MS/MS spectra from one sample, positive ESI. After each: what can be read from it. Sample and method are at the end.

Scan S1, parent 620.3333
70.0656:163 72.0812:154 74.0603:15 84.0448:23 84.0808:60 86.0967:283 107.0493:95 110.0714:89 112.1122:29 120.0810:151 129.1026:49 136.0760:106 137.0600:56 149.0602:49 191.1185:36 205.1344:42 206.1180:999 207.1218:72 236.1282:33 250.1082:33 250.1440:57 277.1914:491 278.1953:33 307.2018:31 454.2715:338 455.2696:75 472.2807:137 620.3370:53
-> Ion formula probably C35H46N3O7+. This scan alone may not settle the call. Retention time: 3.9 min.
Fragment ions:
70.0656 C4H8N+
72.0812 C4H10N+
84.0808 C5H10N+
86.0967 C5H12N+
107.0493 C7H7O+
110.0714 C5H8N3+
120.0810 C8H10N+
136.0760 C8H10NO+
137.0600 C8H9O2+
149.0602 C9H9O2+
205.1344 C12H17N2O+
206.1180 C12H16NO2+
250.1440 C14H20NO3+
277.1914 C16H25N2O2+
454.2715 C26H36N3O4+
455.2696 C30H35N2O2+
472.2807 C26H38N3O5+
620.3370 C35H46N3O7+ precursor

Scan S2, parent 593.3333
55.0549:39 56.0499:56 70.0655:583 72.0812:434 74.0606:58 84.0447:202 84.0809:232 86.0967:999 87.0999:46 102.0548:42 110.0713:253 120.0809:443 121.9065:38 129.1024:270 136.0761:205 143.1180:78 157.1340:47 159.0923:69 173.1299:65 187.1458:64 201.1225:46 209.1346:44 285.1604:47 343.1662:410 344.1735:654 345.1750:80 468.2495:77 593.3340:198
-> Ion formula probably C33H45N4O6+. This scan alone may not settle the call. Retention time: 3.8 min.
Fragment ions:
56.0499 C3H6N+
70.0655 C4H8N+
72.0812 C4H10N+
74.0606 C3H8NO+
84.0447 C4H6NO+
84.0809 C5H10N+
86.0967 C5H12N+
102.0548 C4H8NO2+
110.0713 C5H8N3+
120.0809 C8H10N+
136.0761 C8H10NO+
143.1180 C7H15N2O+
157.1340 C8H17N2O+
159.0923 C10H11N2+
285.1604 C17H21N2O2+
343.1662 C19H23N2O4+
344.1735 C19H24N2O4+•
468.2495 C26H34N3O5+
593.3340 C33H45N4O6+ precursor
Structure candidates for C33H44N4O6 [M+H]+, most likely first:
CCC1=C(C)C(Cc2[nH]c(C=C3N=C(CC4NC(=O)C(C)C4CC)C(C)=C3CCC(=O)O)c(CCC(=O)O)c2C)NC1=O (in silico), p=0.11
something else, p=0.89

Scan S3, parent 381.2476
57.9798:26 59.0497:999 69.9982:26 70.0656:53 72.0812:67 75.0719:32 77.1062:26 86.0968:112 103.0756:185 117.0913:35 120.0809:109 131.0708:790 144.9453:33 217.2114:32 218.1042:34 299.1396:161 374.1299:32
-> By mass alone: 131.0708 C6H11O3+, 120.0809 C8H10N+, 103.0756 C5H11O2+, 86.0968 C5H12N+, 72.0812 C4H10N+, 70.0656 C4H8N+, 59.0497 C3H7O+. Retention time: 3.9 min.

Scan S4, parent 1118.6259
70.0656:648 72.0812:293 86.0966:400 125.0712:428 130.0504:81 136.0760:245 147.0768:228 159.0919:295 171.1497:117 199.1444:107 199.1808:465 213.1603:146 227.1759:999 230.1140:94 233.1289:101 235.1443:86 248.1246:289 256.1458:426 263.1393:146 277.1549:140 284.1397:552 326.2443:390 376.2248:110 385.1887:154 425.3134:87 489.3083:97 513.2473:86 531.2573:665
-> Ion C56H84N11O13+, likely [M+H]+ of C56H83N11O13; structure open. Retention time: 3.8 min.
Fragment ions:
70.0656 C4H8N+
72.0812 C4H10N+
86.0966 C5H12N+
125.0712 C6H9N2O+
130.0504 C5H8NO3+
136.0760 C8H10NO+
147.0768 C5H11N2O3+
159.0919 C10H11N2+
171.1497 C9H19N2O+
199.1444 C10H19N2O2+
199.1808 C11H23N2O+
213.1603 C11H21N2O2+
227.1759 C12H23N2O2+
230.1140 C9H16N3O4+
233.1289 C13H17N2O2+
235.1443 C13H19N2O2+
248.1246 C9H18N3O5+
256.1458 C15H18N3O+
263.1393 C14H19N2O3+
277.1549 C15H21N2O3+
284.1397 C16H18N3O2+
326.2443 C17H32N3O3+
Structure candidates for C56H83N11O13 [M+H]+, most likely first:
CC(C)CC(N)C(=O)NC(CC(C)C)C(=O)NC(C(=O)NC(C(=O)NC(Cc1ccc(O)cc1)C(=O)N1CCCC1C(=O)NC(Cc1c[nH]c2ccccc12)C(=O)NC(C(=O)NC(CCC(N)=O)C(=O)O)C(C)O)C(C)C)C(C)C (in silico), p=0.16
something else, p=0.84

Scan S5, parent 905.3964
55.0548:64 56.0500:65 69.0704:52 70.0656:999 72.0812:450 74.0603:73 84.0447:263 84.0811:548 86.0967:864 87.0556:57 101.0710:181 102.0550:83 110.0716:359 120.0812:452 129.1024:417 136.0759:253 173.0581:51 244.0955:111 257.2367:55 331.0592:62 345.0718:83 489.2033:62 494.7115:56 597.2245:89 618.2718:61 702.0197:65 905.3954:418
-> By mass alone: 136.0759 C8H10NO+, 120.0812 C8H10N+, 110.0716 C5H8N3+, 102.0550 C4H8NO2+, 101.0710 C4H9N2O+, 87.0556 C3H7N2O+, 86.0967 C5H12N+, 84.0811 C5H10N+, 84.0447 C4H6NO+, 74.0603 C3H8NO+, 72.0812 C4H10N+, 70.0656 C4H8N+, 69.0704 C5H9+, 56.0500 C3H6N+, 55.0548 C4H7+. Often a marker: 136.0759 (tyrosine immonium), 120.0812 (phenylalanine immonium), 110.0716 (histidine immonium); isomers are possible. Retention time: 3.9 min.

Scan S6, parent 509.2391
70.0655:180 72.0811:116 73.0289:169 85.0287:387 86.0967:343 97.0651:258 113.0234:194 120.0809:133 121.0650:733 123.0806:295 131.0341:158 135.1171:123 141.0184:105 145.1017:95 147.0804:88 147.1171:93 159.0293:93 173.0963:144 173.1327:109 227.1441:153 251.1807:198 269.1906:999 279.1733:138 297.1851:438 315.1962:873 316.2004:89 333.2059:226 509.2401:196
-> Mass differences fit C6H8O6 to 333.2059. By mass alone: 173.1327 C13H17+, 159.0293 C6H7O5+, 147.1171 C11H15+, 145.1017 C11H13+, 135.1171 C10H15+, 131.0341 C5H7O4+, 123.0806 C8H11O+, 121.0650 C8H9O+, 120.0809 C8H10N+, 113.0234 C5H5O3+, 97.0651 C6H9O+, 86.0967 C5H12N+, 85.0287 C4H5O2+, 73.0289 C3H5O2+, 72.0811 C4H10N+, 70.0655 C4H8N+. Often a marker: 86.0967 (leucine or isoleucine immonium), 70.0655 (proline immonium); isomers are possible. Retention time: 3.9 min.

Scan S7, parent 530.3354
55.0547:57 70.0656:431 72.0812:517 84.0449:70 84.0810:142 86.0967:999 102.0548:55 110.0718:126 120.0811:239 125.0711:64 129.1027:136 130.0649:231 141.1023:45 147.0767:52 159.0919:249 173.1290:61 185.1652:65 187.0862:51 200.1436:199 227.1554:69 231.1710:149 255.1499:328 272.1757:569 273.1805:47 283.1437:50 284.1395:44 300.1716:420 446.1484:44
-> By mass alone: 173.1290 C8H17N2O2+, 159.0919 C10H11N2+, 147.0767 C5H11N2O3+, 130.0649 C9H8N+, 125.0711 C6H9N2O+, 120.0811 C8H10N+, 102.0548 C4H8NO2+, 86.0967 C5H12N+, 84.0810 C5H10N+, 84.0449 C4H6NO+, 72.0812 C4H10N+, 70.0656 C4H8N+, 55.0547 C4H7+. Often a marker: 159.0919 (tryptophan immonium), 130.0649 (indole methylene), 120.0811 (phenylalanine immonium); isomers are possible. Retention time: 3.9 min.

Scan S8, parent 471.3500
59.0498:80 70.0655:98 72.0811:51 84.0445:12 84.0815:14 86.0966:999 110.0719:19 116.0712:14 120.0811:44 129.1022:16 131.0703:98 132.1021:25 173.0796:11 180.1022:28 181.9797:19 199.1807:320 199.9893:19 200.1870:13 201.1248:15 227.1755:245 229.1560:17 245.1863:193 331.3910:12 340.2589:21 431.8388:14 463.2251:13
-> By mass alone: 131.0703 C6H11O3+, 86.0966 C5H12N+, 72.0811 C4H10N+, 70.0655 C4H8N+, 59.0498 C3H7O+. Often a marker: 86.0966 (leucine or isoleucine immonium); isomers are possible. Retention time: 3.8 min.

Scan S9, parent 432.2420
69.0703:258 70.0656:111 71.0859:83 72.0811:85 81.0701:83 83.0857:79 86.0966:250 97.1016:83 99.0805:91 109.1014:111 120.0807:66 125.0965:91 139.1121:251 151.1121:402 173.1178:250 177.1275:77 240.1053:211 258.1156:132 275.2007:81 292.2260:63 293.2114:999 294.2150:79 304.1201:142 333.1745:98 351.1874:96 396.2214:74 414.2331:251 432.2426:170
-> Ion formula probably C21H38NO6S+. This ion alone may not settle the call. Retention time: 3.8 min.
Fragment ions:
69.0703 C5H9+
70.0656 C4H8N+
71.0859 C5H11+
72.0811 C4H10N+
81.0701 C6H9+
83.0857 C6H11+
86.0966 C5H12N+
97.1016 C7H13+
99.0805 C6H11O+
109.1014 C8H13+
120.0807 C8H10N+
125.0965 C8H13O+
139.1121 C9H15O+
151.1121 C10H15O+
173.1178 C9H17O3+
177.1275 C12H17O+
240.1053 C12H18NO2S+
258.1156 C12H20NO3S+
275.2007 C18H27O2+
293.2114 C18H29O3+
333.1745 C16H29O5S+
396.2214 C21H34NO4S+
414.2331 C21H36NO5S+
432.2426 C21H38NO6S+ precursor

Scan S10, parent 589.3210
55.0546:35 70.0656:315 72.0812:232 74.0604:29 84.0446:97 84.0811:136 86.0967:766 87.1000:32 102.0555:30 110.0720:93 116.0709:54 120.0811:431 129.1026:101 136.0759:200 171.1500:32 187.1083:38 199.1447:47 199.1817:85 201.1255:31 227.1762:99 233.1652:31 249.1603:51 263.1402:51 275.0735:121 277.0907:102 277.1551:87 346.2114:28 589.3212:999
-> By mass alone: 136.0759 C8H10NO+, 120.0811 C8H10N+, 116.0709 C5H10NO2+, 86.0967 C5H12N+, 84.0811 C5H10N+, 84.0446 C4H6NO+, 72.0812 C4H10N+, 70.0656 C4H8N+. Often a marker: 136.0759 (tyrosine immonium), 120.0811 (phenylalanine immonium), 86.0967 (leucine or isoleucine immonium); isomers are possible. Retention time: 3.9 min.

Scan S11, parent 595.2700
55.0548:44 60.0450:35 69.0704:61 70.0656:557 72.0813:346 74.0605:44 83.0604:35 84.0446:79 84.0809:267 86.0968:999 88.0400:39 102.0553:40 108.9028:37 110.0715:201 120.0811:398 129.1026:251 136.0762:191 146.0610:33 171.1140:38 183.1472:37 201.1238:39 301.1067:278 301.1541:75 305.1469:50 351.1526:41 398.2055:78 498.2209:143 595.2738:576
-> By mass alone: 136.0762 C8H10NO+, 120.0811 C8H10N+, 110.0715 C5H8N3+, 86.0968 C5H12N+, 84.0809 C5H10N+, 84.0446 C4H6NO+, 72.0813 C4H10N+, 70.0656 C4H8N+, 69.0704 C5H9+. Often a marker: 136.0762 (tyrosine immonium), 120.0811 (phenylalanine immonium), 110.0715 (histidine immonium); isomers are possible. Retention time: 4.0 min.

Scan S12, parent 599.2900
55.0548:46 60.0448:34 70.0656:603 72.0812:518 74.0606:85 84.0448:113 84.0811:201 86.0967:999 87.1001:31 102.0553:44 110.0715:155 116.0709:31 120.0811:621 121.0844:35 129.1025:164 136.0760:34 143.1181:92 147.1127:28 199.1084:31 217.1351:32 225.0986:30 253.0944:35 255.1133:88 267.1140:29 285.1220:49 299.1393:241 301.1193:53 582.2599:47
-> Ion C34H39N4O6+, likely [M+H]+ of C34H38N4O6; structure open. This scan alone may not settle the call. Retention time: 3.9 min.
Fragment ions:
55.0548 C4H7+
70.0656 C4H8N+
72.0812 C4H10N+
74.0606 C3H8NO+
84.0448 C4H6NO+
84.0811 C5H10N+
86.0967 C5H12N+
102.0553 C4H8NO2+
110.0715 C5H8N3+
120.0811 C8H10N+
143.1181 C7H15N2O+
255.1133 C15H15N2O2+
299.1393 C17H19N2O3+
301.1193 C16H17N2O4+
582.2599 C34H36N3O6+
Structure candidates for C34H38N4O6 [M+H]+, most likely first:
C=CC1=C(C)C(=Cc2[nH]c(Cc3[nH]c(C=C4NC(=O)C(C)=C4C=C)c(C)c3CCC(=O)O)c(CCC(=O)OC)c2C)NC1=O, p=0.08
C=CC1=C(C)C(=O)NC1=Cc1[nH]c(Cc2[nH]c(C=C3NC(=O)C(C)=C3C=C)c(C)c2CCC(=O)OC)c(CCC(=O)O)c1C, p=0.04
C=CC1=C(C)C(=O)NC1=CC1=NC(C(C)c2[nH]c(C=C3NC(=O)C(C)=C3C=C)c(C)c2CCC(=O)O)C(CCC(=O)O)=C1C, p=0.03
something else, p=0.85

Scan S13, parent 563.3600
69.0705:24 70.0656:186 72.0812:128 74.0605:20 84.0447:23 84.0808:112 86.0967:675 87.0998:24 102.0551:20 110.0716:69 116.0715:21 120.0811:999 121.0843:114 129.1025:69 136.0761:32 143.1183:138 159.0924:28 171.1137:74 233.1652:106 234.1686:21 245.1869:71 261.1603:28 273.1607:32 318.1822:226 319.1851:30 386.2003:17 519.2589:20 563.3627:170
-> By mass alone: 143.1183 C7H15N2O+, 120.0811 C8H10N+, 110.0716 C5H8N3+, 86.0967 C5H12N+, 84.0808 C5H10N+, 72.0812 C4H10N+, 70.0656 C4H8N+. Often a marker: 120.0811 (phenylalanine immonium), 86.0967 (leucine or isoleucine immonium), 70.0656 (proline immonium); isomers are possible. Ranked ion formulas (unconfirmed): C33H47N4O4+ (score 0.13, explains 95%). Retention time: 4.0 min.

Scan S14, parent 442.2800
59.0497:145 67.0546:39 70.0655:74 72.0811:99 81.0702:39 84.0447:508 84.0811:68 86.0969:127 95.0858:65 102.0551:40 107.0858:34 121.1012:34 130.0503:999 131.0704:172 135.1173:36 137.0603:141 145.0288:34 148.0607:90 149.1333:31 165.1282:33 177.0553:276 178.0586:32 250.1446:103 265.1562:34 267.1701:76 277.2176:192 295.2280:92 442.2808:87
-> By mass alone: 137.0603 C8H9O2+, 131.0704 C6H11O3+, 130.0503 C5H8NO3+, 95.0858 C7H11+, 86.0969 C5H12N+, 84.0811 C5H10N+, 84.0447 C4H6NO+, 72.0811 C4H10N+, 70.0655 C4H8N+, 59.0497 C3H7O+. Often a marker: 84.0447 (glutamate or glutamine fragment); isomers are possible. Retention time: 4.0 min.

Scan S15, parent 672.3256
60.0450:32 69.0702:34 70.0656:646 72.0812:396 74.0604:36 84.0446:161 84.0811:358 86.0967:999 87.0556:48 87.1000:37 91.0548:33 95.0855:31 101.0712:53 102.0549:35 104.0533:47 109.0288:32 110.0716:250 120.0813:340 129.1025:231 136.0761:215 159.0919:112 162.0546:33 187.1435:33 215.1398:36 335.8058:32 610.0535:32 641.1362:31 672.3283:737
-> By mass alone: 159.0919 C10H11N2+, 136.0761 C8H10NO+, 120.0813 C8H10N+, 110.0716 C5H8N3+, 101.0712 C4H9N2O+, 86.0967 C5H12N+, 84.0811 C5H10N+, 84.0446 C4H6NO+, 72.0812 C4H10N+, 70.0656 C4H8N+. Often a marker: 136.0761 (tyrosine immonium), 120.0813 (phenylalanine immonium), 110.0716 (histidine immonium); isomers are possible. Retention time: 3.9 min.

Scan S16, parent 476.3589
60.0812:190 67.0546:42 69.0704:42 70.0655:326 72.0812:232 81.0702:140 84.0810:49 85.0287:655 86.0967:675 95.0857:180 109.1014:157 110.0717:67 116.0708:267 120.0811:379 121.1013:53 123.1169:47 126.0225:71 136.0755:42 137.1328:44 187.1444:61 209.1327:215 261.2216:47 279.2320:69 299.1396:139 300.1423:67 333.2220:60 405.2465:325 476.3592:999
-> Tentatively the lipid CAR 18:0;O3 (C25H49NO7, [M+H]+). Retention time: 3.8 min.
Fragment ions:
60.0812 C3H10N+
67.0546 C5H7+
69.0704 C5H9+
70.0655 C4H8N+
72.0812 C4H10N+
81.0702 C6H9+
84.0810 C5H10N+
85.0287 C4H5O2+
86.0967 C5H12N+
95.0857 C7H11+
109.1014 C8H13+
116.0708 C5H10NO2+
120.0811 C8H10N+
121.1013 C9H13+
123.1169 C9H15+
136.0755 C8H10NO+
137.1328 C10H17+
209.1327 C16H17+
261.2216 C18H29O+
476.3592 C25H50NO7+ precursor

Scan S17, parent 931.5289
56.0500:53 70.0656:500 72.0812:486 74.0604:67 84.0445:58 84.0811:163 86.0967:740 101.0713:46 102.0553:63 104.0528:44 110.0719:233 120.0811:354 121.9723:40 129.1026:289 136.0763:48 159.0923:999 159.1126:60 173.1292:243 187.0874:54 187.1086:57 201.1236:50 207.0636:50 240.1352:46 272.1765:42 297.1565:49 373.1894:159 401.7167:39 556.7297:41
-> Ion C44H71N10O12+, likely [M+H]+ of C44H70N10O12; structure open. This scan alone may not settle the call. Retention time: 3.8 min.
Fragment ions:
56.0500 C3H6N+
70.0656 C4H8N+
72.0812 C4H10N+
74.0604 C3H8NO+
84.0445 C4H6NO+
84.0811 C5H10N+
86.0967 C5H12N+
101.0713 C4H9N2O+
102.0553 C4H8NO2+
110.0719 C5H8N3+
120.0811 C8H10N+
121.9723 CNO6+
136.0763 C8H10NO+
159.0923 C10H11N2+
159.1126 C7H15N2O2+
173.1292 C8H17N2O2+
187.0874 C11H11N2O+
187.1086 C8H15N2O3+
201.1236 C9H17N2O3+
207.0636 C7H7N6O2+
240.1352 C11H18N3O3+
272.1765 C16H22N3O+
Structure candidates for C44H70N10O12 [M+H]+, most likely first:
CC(C)CC(NC(=O)C(CC(C)C)NC(=O)C(CO)NC(=O)CNC(=O)CNC(=O)C(CC(C)C)NC(=O)C(Cc1c[nH]c2ccccc12)NC(=O)C(NC(=O)C(N)CO)C(C)C)C(=O)O, p=0.14
something else, p=0.86

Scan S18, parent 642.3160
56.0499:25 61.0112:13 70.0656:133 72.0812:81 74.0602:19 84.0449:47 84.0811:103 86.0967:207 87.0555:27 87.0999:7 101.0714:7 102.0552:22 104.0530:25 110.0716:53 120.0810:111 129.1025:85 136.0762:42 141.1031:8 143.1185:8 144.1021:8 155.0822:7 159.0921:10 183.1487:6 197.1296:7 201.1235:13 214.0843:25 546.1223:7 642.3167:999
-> By mass alone: 136.0762 C8H10NO+, 120.0810 C8H10N+, 110.0716 C5H8N3+, 102.0552 C4H8NO2+, 87.0555 C3H7N2O+, 86.0967 C5H12N+, 84.0811 C5H10N+, 84.0449 C4H6NO+, 74.0602 C3H8NO+, 72.0812 C4H10N+, 70.0656 C4H8N+, 56.0499 C3H6N+. Often a marker: 136.0762 (tyrosine immonium), 120.0810 (phenylalanine immonium), 110.0716 (histidine immonium); isomers are possible. Retention time: 3.8 min.

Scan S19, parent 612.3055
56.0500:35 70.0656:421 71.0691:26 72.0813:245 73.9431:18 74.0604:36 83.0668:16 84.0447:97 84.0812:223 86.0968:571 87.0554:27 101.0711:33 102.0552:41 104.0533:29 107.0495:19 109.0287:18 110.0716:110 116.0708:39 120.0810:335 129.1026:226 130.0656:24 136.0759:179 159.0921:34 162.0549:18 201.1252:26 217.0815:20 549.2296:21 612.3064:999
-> By mass alone: 159.0921 C10H11N2+, 136.0759 C8H10NO+, 120.0810 C8H10N+, 116.0708 C5H10NO2+, 110.0716 C5H8N3+, 102.0552 C4H8NO2+, 101.0711 C4H9N2O+, 86.0968 C5H12N+, 84.0812 C5H10N+, 84.0447 C4H6NO+, 74.0604 C3H8NO+, 72.0813 C4H10N+, 70.0656 C4H8N+, 56.0500 C3H6N+. Often a marker: 136.0759 (tyrosine immonium), 120.0810 (phenylalanine immonium), 110.0716 (histidine immonium); isomers are possible. Retention time: 3.8 min.

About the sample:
Source: Mus musculus
MS platform: Q Exactive
Study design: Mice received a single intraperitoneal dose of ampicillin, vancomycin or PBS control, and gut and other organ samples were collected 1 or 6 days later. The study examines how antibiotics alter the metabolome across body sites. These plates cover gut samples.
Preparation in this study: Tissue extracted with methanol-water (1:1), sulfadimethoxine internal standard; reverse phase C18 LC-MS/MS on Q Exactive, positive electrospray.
Material: caecum
Method: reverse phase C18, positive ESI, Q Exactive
Extract: methanol-water (1:1)
Project: ABX 3D Mouse Plates 1-16
Accession: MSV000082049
